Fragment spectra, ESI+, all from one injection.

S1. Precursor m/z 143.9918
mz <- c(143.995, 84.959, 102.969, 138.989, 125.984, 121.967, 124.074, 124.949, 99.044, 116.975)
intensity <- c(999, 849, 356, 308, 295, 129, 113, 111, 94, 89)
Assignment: Likely inorganic or metal-containing ion. (p = 0.80). Retention 10.0 min.

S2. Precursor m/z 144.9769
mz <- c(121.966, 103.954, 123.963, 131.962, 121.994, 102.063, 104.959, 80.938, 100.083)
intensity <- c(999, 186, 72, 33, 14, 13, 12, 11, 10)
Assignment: Likely inorganic or metal-containing ion. (p = 0.80). Retention 9.9 min.

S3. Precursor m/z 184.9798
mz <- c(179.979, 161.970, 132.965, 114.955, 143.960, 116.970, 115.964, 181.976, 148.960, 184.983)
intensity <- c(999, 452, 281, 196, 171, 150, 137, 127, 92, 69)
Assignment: Likely inorganic or metal-containing ion. (p = 0.80). Retention 10.0 min.

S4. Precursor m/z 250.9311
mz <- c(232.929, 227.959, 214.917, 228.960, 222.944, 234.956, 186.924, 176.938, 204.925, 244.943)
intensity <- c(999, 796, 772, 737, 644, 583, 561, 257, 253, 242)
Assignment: Precursor loses CH2O2 to 204.925. Formula: undetermined. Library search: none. Retention 10.0 min.

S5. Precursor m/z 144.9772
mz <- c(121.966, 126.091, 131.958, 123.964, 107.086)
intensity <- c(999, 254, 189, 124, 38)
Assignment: Likely inorganic or metal-containing ion. This scan alone may not settle the call. (p = 0.61). Retention 9.1 min.

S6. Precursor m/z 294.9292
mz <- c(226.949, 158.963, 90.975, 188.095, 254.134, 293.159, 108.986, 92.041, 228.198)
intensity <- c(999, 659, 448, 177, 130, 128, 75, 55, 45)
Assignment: Likely inorganic or metal-containing ion. This scan alone may not settle the call. (p = 0.77). Retention 9.9 min.

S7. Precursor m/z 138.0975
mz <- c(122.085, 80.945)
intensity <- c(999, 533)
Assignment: Likely inorganic or metal-containing ion. This scan alone may not settle the call. (p = 0.70). Retention 9.9 min.

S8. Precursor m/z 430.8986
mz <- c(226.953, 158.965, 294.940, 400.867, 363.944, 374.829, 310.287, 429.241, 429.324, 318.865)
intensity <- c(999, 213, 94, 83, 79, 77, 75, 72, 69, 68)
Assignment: Likely inorganic or metal-containing ion. (p = 0.80). Retention 9.9 min.

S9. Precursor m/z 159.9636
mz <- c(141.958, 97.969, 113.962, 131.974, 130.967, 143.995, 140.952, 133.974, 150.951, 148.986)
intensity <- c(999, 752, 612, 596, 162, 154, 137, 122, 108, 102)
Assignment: Likely inorganic or metal-containing ion. (p = 0.80). Retention 10.0 min.

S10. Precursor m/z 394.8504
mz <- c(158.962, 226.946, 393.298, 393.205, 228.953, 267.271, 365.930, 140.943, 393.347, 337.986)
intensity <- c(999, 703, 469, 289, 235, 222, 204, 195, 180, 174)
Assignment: Likely inorganic or metal-containing ion. This scan alone may not settle the call. (p = 0.69). Retention 9.9 min.

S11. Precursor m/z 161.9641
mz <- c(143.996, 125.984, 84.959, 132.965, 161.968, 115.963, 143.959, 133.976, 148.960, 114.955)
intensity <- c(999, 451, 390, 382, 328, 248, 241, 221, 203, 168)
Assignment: Likely inorganic or metal-containing ion. (p = 0.80). Retention 10.0 min.

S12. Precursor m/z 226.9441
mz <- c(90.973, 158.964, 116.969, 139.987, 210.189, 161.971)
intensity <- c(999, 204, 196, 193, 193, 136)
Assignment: Likely inorganic or metal-containing ion. This scan alone may not settle the call. (p = 0.68). Retention 9.5 min.

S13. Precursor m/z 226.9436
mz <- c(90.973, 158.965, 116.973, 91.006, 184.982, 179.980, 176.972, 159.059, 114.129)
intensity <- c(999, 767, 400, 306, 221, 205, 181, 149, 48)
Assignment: Likely inorganic or metal-containing ion. This scan alone may not settle the call. (p = 0.74). Retention 9.9 min.

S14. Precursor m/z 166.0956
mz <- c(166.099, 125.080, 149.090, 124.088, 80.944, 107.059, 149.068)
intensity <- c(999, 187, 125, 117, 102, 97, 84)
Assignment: Tentative composition C8H12N3O+. Retention 9.8 min.

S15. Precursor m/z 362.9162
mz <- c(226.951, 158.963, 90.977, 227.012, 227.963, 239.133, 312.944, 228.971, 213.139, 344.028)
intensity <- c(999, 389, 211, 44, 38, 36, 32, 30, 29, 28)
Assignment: Likely inorganic or metal-containing ion. (p = 0.80). Retention 9.9 min.

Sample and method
Source: Homo sapiens
Acquired on: maXis
Study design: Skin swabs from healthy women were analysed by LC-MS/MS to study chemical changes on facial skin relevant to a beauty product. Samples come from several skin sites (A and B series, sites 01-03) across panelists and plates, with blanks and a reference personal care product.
Clinical group: healthy
Extract: ethanol-water 1:1
Method: C18 reverse phase, ESI positive, maXis
Material: facial skin swab
Project: Shiseido skin samples
